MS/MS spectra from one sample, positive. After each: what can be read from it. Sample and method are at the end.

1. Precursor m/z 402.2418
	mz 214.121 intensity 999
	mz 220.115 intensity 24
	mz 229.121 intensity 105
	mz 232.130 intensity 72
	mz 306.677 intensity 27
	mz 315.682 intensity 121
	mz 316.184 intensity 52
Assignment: Tentative formulas, best first: C20H37NO5P+ (score 0.16, explains 74%). Observed at 262 s.

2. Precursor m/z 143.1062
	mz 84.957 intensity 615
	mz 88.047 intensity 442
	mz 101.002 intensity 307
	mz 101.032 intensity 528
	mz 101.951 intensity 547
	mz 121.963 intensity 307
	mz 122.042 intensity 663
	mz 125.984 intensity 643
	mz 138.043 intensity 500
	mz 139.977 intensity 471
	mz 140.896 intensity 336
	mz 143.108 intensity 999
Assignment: Composition C8H15O2+; not identified further. This scan alone may not settle the call. Some main peaks are unassigned, so the spectrum may be mixed. Observed at 275 s.

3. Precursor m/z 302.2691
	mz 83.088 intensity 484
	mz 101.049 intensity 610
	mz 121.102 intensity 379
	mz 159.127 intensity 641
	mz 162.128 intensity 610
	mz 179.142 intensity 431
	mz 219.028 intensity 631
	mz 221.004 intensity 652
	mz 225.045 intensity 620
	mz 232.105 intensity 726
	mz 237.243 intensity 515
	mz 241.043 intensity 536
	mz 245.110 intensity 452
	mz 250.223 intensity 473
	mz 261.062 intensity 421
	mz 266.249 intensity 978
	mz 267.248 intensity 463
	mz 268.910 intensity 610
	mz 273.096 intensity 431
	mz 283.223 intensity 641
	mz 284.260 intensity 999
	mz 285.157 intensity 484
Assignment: Ion formula probably C17H36NO3+. Some main peaks are unassigned, so the spectrum may be mixed. Observed at 278 s.

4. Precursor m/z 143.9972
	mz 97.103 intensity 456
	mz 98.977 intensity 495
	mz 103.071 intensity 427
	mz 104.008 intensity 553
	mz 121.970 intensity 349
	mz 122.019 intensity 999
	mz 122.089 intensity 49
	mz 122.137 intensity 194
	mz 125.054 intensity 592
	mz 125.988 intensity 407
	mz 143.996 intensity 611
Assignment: Reads as inorganic or metal-containing ion. This scan alone may not settle the call. Confidence 0.66. Observed at 279 s.

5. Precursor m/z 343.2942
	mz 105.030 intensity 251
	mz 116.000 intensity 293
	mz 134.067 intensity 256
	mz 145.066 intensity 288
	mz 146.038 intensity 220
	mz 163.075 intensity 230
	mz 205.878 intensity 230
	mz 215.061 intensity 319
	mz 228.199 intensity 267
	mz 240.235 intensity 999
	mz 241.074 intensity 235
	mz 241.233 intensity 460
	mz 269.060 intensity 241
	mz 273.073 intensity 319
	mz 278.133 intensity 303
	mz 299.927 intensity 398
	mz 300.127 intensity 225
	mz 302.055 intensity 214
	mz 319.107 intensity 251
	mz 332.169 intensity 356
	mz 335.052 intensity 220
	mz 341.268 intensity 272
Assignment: Ion formula probably C19H39N2O3+. This scan alone may not settle the call. Some main peaks are unassigned, so the spectrum may be mixed. Observed at 287 s.

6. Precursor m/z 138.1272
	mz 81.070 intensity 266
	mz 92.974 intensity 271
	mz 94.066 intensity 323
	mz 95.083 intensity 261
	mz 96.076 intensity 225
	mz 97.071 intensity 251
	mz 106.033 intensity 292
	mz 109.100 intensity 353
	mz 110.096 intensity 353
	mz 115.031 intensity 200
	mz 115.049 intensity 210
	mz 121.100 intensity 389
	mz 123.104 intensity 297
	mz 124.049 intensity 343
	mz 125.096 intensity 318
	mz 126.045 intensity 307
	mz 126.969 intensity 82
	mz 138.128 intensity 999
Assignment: Losses from the precursor: NH3 to 121.100, C2H4 to 110.096. Low-mass fragments fit 94.066 C6H8N+, 81.070 C6H9+. Observed at 291 s.

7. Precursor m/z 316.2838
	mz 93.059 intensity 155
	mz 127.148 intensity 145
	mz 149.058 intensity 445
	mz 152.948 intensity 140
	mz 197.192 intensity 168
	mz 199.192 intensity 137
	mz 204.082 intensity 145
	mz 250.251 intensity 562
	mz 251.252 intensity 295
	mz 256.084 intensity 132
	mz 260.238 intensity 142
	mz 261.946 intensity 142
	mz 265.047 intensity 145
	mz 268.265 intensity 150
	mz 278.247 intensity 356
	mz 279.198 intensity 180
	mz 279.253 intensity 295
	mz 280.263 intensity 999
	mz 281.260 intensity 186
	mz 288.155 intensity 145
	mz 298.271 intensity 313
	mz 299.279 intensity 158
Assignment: Composition C18H38NO3+; not identified further. This scan alone may not settle the call. Observed at 293 s.

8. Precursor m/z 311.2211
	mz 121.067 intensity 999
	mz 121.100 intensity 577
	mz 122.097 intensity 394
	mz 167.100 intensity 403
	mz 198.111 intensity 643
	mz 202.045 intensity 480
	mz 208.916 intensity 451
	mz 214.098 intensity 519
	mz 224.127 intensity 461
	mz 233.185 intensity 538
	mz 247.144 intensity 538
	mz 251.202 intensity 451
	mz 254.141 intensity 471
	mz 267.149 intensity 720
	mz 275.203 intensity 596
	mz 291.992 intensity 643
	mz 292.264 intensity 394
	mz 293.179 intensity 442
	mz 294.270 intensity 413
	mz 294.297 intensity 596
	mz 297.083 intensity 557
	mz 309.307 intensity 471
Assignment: Losses from the precursor: C2H4O2 to 251.202. Low-mass fragments fit 122.097 C8H12N+. Observed at 308 s.

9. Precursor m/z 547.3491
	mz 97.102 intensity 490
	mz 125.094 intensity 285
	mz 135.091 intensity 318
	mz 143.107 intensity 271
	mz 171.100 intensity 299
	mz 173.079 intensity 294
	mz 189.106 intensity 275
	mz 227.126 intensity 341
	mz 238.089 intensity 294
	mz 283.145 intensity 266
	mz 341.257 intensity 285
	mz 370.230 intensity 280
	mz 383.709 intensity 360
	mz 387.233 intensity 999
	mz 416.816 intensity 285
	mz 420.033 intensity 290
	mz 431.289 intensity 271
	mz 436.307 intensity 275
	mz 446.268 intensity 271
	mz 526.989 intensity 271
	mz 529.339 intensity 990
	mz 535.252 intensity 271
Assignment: Losses from the precursor: H2O to 529.339. Low-mass fragments fit 97.102 C7H13+. Tentative formulas, best first: C29H47N4O6+ (score 0.09, explains 73%). Observed at 312 s.

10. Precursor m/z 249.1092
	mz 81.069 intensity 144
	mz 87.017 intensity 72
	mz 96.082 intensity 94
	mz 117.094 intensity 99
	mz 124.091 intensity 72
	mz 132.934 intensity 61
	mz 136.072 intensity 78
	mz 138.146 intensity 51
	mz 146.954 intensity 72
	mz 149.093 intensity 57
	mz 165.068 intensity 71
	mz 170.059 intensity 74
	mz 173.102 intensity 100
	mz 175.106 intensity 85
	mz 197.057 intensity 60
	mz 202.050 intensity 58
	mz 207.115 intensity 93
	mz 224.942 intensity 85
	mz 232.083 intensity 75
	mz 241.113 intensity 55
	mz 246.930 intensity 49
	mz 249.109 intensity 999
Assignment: Ion formula probably C12H18NaO4+. This ion alone may not settle the call. Observed at 319 s.

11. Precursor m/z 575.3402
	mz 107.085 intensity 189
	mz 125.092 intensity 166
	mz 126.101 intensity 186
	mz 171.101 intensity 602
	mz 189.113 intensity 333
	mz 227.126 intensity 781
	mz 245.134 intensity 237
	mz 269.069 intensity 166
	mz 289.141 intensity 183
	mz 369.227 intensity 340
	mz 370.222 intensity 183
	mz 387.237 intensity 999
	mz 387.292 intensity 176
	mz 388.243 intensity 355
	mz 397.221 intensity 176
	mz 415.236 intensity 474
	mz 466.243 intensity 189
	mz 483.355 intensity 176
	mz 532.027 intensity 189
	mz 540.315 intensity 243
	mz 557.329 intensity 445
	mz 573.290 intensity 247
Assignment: Losses from the precursor: H2O to 557.329. Observed at 319 s.

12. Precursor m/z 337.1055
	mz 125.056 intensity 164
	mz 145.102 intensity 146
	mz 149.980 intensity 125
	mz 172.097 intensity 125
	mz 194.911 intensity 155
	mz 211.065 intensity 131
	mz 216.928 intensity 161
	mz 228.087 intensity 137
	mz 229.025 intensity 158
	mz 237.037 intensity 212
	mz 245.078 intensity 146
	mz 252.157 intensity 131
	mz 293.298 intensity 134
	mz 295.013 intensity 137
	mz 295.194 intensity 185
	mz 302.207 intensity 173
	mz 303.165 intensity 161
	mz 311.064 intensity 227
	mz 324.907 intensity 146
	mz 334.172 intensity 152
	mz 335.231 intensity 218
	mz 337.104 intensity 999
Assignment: Low-mass fragments fit 145.102 C11H13+. Observed at 327 s.

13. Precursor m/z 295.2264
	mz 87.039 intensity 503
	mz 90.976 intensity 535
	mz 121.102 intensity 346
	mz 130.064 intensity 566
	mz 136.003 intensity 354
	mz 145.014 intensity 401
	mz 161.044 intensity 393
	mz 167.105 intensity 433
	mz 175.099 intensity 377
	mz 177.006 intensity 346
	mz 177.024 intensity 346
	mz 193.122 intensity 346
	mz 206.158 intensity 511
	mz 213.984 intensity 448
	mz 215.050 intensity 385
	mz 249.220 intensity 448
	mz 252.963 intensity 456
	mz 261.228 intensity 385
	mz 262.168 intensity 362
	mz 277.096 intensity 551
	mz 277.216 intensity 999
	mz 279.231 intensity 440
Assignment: Losses from the precursor: H2O to 277.216, CH2O2 to 249.220. Low-mass fragments fit 121.102 C9H13+. Observed at 327 s.

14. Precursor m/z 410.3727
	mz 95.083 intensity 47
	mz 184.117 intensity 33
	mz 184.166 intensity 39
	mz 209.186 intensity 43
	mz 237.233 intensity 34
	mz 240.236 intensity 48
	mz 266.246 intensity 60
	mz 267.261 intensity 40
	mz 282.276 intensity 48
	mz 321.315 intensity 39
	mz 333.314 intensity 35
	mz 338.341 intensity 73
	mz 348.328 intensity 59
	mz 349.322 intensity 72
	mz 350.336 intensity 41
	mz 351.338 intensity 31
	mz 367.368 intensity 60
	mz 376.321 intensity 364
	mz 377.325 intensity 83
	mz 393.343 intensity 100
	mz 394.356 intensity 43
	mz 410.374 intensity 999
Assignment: Losses from the precursor: HNCO to 367.368. Tentative formulas, best first: C24H48N3O2+ (score 0.44, explains 37%). Observed at 329 s.

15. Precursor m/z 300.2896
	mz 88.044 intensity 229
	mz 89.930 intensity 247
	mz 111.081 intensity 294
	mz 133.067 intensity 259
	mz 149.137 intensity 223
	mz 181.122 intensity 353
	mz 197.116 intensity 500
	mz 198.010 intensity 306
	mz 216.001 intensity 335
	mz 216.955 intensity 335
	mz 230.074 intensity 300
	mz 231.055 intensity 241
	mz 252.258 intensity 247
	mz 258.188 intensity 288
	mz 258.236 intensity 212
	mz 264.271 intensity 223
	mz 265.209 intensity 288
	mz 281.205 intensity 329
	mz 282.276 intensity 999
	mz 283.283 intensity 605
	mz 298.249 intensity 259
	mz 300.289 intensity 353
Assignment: Ion formula probably C18H38NO2+. Some main peaks are unassigned, so the spectrum may be mixed. Observed at 332 s.

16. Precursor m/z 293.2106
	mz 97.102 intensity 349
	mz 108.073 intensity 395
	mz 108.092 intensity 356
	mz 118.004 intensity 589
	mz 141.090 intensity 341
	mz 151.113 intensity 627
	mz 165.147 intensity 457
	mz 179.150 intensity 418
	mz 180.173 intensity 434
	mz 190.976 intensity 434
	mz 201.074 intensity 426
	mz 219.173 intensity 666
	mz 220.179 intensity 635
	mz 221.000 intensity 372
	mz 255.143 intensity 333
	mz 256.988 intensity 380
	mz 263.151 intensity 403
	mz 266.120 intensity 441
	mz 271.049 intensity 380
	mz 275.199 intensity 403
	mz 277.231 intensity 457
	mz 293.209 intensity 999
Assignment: Losses from the precursor: H2O to 275.199. Low-mass fragments fit 97.102 C7H13+. Observed at 348 s.

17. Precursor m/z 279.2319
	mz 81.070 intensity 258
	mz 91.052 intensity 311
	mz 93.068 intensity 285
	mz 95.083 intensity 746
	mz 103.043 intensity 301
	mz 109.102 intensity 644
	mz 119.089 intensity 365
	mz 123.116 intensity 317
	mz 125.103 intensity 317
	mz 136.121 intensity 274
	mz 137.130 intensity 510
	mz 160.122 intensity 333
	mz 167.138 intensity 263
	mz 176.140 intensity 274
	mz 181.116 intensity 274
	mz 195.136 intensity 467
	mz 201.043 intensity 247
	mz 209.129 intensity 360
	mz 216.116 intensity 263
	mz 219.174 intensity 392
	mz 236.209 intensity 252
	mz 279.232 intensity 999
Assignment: Composition C18H31O2+; not identified further. This scan alone may not settle the call. Some main peaks are unassigned, so the spectrum may be mixed. Observed at 365 s.

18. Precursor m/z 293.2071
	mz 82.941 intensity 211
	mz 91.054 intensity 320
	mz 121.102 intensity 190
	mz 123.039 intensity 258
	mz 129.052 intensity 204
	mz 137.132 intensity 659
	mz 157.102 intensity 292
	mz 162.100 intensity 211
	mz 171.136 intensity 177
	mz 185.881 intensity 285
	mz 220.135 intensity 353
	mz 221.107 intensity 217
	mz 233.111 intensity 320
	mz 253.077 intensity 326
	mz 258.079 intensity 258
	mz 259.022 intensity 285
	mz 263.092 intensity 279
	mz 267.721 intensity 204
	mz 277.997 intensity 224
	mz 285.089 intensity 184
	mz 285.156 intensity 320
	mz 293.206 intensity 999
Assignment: Low-mass fragments fit 121.102 C9H13+. Observed at 369 s.

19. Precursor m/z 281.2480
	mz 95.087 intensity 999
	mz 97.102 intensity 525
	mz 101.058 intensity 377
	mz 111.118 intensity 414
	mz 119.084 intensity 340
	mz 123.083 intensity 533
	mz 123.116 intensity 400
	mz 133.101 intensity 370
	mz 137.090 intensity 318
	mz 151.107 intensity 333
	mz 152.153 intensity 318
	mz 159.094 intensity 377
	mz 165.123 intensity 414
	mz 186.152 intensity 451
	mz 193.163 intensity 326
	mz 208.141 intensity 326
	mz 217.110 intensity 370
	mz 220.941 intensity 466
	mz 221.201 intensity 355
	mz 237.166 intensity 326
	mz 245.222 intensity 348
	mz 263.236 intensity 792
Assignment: Composition C18H33O2+; not identified further. Some main peaks are unassigned, so the spectrum may be mixed. Observed at 376 s.

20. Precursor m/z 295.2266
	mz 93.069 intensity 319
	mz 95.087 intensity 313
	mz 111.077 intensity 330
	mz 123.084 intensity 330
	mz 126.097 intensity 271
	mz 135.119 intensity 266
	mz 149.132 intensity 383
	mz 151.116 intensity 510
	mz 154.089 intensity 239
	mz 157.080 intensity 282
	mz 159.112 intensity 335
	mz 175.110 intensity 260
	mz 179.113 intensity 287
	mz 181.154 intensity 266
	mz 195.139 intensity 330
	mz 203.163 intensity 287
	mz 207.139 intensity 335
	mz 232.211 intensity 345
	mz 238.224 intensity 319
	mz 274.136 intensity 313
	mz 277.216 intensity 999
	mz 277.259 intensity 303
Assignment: Ion formula probably C18H31O3+. Some main peaks are unassigned, so the spectrum may be mixed. Observed at 379 s.

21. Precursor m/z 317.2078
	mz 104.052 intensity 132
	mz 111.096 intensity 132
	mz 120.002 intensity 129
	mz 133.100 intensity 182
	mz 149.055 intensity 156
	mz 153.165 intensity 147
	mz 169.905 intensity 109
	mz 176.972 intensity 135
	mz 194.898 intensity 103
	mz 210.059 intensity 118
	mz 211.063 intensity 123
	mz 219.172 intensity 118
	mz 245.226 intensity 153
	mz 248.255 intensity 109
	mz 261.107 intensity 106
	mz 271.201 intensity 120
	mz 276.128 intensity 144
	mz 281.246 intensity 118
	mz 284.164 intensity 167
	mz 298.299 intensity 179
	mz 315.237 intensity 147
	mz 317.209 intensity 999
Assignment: Ion formula probably C18H30NaO3+. This ion alone may not settle the call. Some main peaks are unassigned, so the spectrum may be mixed. Observed at 379 s.

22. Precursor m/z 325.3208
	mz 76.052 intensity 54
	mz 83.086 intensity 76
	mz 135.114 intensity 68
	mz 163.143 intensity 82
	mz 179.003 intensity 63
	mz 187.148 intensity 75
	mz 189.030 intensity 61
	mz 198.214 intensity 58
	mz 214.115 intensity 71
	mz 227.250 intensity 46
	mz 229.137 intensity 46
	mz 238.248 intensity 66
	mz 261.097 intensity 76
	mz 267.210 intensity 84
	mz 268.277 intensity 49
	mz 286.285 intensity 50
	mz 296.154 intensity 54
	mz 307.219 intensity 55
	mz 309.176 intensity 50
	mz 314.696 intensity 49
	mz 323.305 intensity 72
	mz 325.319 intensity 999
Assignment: Low-mass fragments fit 83.086 C6H11+. Observed at 383 s.

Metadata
Organism: Homo sapiens
Mass spectrometer: maXis
Preparation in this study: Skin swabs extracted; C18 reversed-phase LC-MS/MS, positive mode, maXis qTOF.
Material: skin swab
Method: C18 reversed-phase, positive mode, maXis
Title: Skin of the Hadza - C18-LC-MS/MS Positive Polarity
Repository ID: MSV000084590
